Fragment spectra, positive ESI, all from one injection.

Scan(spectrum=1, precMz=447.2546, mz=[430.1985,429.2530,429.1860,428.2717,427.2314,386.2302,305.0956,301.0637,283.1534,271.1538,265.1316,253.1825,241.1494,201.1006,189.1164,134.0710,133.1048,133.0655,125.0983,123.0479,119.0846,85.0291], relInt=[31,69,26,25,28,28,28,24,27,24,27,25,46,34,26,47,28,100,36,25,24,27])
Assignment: By mass alone: 85.0291 C4H5O2+. No confident formula. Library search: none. Observed at 4.7 min.

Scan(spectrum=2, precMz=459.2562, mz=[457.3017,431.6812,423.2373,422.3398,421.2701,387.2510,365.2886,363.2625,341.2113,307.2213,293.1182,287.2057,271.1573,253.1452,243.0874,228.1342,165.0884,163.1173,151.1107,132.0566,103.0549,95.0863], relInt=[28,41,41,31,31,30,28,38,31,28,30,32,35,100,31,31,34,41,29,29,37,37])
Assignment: Neutral losses: 2 H2O to 423.2373. By mass alone: 103.0549 C8H7+, 95.0863 C7H11+. No confident formula. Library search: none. Observed at 4.9 min.

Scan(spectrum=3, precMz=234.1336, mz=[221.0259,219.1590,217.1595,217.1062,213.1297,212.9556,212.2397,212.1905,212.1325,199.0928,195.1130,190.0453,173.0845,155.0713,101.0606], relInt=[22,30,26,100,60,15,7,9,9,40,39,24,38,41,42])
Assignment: The ion is C10H20NO5+. Observed at 5.3 min.

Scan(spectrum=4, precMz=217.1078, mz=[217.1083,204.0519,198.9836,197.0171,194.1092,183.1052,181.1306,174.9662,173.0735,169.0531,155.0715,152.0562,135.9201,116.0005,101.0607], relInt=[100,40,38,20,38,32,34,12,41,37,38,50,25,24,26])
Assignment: Neutral losses: HCl to 181.1306. By mass alone: 101.0607 C5H9O2+. No confident formula. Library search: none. Observed at 5.5 min.

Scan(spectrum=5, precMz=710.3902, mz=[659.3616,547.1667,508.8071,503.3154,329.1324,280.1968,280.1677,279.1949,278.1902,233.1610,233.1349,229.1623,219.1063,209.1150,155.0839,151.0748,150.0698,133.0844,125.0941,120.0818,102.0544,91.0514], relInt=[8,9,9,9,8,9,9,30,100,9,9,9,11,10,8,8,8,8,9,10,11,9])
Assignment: By mass alone: 120.0818 C8H10N+, 102.0544 C4H8NO2+. No confident formula. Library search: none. Observed at 4.2 min.

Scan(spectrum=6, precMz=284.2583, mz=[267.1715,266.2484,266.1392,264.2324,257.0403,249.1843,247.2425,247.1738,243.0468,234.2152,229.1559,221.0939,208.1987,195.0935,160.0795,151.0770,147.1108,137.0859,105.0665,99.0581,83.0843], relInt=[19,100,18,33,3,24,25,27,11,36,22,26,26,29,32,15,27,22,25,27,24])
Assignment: Neutral losses: H2O to 266.2484. By mass alone: 83.0843 C6H11+. No confident formula. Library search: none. Observed at 4.7 min.

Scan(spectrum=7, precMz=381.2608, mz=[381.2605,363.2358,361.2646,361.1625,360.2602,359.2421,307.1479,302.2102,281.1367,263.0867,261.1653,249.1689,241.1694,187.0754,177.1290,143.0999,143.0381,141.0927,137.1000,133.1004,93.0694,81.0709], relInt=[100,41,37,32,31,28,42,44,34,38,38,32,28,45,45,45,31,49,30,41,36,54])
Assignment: By mass alone: 93.0694 C7H9+, 81.0709 C6H9+. No confident formula. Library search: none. Observed at 5.3 min.

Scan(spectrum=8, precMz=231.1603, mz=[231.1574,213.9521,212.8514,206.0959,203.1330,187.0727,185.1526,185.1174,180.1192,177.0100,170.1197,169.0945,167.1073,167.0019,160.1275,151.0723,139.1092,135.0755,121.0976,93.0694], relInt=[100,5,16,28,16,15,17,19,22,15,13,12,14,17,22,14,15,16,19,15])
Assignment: The ion is C12H23O4+. This scan alone may not settle the call. Observed at 4.9 min.

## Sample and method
Source given for the study: Homo sapiens
Mass spectrometer: maXis
Preparation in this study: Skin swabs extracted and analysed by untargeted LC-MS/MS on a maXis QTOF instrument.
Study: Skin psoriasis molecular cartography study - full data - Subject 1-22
